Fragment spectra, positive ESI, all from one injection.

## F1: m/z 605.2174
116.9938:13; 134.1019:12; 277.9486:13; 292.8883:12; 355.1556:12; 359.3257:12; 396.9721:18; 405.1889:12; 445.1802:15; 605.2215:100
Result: Best ion formula, uncertain: C28H38NaO13+. Another ion of the same compound would help confirm this. Retention 213 s.

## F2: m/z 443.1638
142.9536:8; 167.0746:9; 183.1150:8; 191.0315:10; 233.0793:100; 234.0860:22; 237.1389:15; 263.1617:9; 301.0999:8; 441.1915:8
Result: Best ion formula, uncertain: C22H28NaO8+. This scan alone may not settle the call. Retention 241 s.
Peak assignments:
- 263.1617: C14H24NaO3+ loss of C8H4O5
- 234.0860: C11H15NaO4+•
- 233.0793: C11H14NaO4+
- 191.0315: C8H8NaO4+

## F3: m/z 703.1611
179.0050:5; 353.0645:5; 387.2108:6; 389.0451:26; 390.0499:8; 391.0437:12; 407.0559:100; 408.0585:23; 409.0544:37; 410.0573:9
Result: Candidate ion formulas, none certain: C29H33F2N2O14S+ (83% of fragment height). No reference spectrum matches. Retention 391 s.

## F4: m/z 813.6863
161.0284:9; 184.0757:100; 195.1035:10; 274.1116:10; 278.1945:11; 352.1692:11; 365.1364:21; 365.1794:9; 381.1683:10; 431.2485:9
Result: Tentatively the lipid SM 42:2;O2 (C47H93N2O6P, [M+H]+). This scan alone may not settle the call. Retention 438 s.
Peak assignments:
- 184.0757: C12H10NO+

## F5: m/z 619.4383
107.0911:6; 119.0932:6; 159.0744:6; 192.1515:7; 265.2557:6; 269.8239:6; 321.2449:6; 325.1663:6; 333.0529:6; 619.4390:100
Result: Best ion formula, uncertain: C31H64NaO10+. Another ion of the same compound would help confirm this. Retention 461 s.

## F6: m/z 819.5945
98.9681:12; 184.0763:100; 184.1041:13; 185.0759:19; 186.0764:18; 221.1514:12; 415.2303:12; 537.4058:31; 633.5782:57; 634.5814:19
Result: Best ion formula, uncertain: C44H85NO10P+. The selected precursor is its M+1 isotope peak. Retention 491 s.

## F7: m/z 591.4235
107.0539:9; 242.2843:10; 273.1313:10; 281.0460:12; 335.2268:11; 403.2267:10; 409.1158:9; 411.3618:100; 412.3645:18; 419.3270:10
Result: Ion formula C35H59O7+; adduct and structure open. This scan alone may not settle the call. Retention 507 s.
Peak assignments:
- 411.3618: C29H47O+ loss of C6H12O6

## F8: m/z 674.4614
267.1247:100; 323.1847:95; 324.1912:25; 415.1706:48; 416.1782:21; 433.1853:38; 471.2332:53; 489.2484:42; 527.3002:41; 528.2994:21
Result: Ion formula C39H64NO8+; adduct and structure open. Likely class: Benzene and substituted derivatives. This scan alone may not settle the call. Retention 518 s.
Peak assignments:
- 489.2484: C27H37O8+ loss of C12H27N
- 433.1853: C23H29O8+
- 324.1912: C18H28O5+•
- 323.1847: C18H27O5+
- 267.1247: C17H17NO2+•

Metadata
Source: Mus musculus
MS platform: maXis
Run details: sex: female; extract: ethanol-water (9:1); genotype: germ free; method: extraction ethanol-water (9:1); C18 positive ESI; health: healthy
Title: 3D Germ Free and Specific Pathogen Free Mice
Tags: mouse
Repository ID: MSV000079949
